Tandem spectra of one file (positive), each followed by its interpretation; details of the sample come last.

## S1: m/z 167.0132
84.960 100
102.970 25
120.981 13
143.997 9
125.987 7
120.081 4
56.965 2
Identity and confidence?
Reads as inorganic or metal-containing ion. Estimated probability 0.80. Eluted at 2.1 min.

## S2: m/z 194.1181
194.118 100 C11H16NO2+ (precursor)
135.044 53 C8H7O2+ (C3H9N lost)
58.066 18 C3H8N+ (C8H8O2 lost)
89.060 8
172.978 5
149.962 4
133.087 3
126.973 3
170.973 3
149.060 3 C9H9O2+ (C2H7N lost)
107.049 3 C7H7O+ (C4H9NO lost)
131.951 2
91.891 2
101.921 2
Best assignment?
Ion formula probably C11H16NO2+. Estimated probability 0.66. Eluted at 2.1 min.
Possible structures for C11H16NO2 [M]+ (probability): (3-carboxyphenyl)methyl-trimethylazanium, C[N+](C)(C)Cc1cccc(C(=O)O)c1: 47%; (4-carboxyphenyl)methyl-trimethylazanium, C[N+](C)(C)Cc1ccc(C(=O)O)cc1: 5%; other: 48%

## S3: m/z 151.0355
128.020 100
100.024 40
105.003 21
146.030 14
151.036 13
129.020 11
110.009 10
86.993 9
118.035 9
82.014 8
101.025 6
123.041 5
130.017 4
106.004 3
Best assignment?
Probably not a sample metabolite as such: magnesium adduct ion, MgC5H7N2O2+. Estimated probability 0.79. Eluted at 2.1 min.

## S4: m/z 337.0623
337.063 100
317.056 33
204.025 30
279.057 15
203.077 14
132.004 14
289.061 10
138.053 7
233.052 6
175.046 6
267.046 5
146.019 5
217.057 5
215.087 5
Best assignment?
Losses from the precursor: HF to 317.056. No confident formula. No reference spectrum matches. Eluted at 2.2 min.

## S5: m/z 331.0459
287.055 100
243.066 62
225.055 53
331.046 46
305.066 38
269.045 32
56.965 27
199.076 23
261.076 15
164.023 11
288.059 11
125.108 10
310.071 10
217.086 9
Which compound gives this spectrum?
Losses from the precursor: CO2 to 287.055. By mass alone: 125.108 C7H13N2+. Candidate ion formulas, none certain: C16H11O8+, score 0.48. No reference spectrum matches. Eluted at 2.3 min.

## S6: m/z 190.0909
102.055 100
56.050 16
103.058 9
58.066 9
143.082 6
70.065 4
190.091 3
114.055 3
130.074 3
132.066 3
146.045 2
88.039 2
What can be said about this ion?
[M+H]+ of C7H12N2O4; best candidate, uncertain: 2-[3-(carboxymethyl)imidazolidin-1-yl]acetic acid, O=C(O)CN1CCN(CC(=O)O)C1. Class: Carboxylic acids and derivatives. What was isolated is the M+1 isotope of that ion. Estimated probability 0.58. Eluted at 2.3 min.

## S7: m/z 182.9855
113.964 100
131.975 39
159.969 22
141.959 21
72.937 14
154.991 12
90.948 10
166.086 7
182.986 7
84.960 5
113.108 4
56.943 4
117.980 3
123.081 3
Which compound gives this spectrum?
Reads as inorganic or metal-containing ion. Estimated probability 0.80. Eluted at 2.3 min.

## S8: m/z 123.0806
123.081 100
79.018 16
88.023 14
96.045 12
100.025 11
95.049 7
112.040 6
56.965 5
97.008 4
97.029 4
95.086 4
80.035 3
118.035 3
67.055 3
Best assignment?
Likely formula C8H10O ([M+H]+, ion C8H11O+). Eluted at 2.3 min.

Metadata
Source: Rattus norvegicus
Mass spectrometer: Q Exactive
Sex: female
Study: Nicotine Feeding Response Metabolomics
Tags: nicotine, untargetted metabolomics
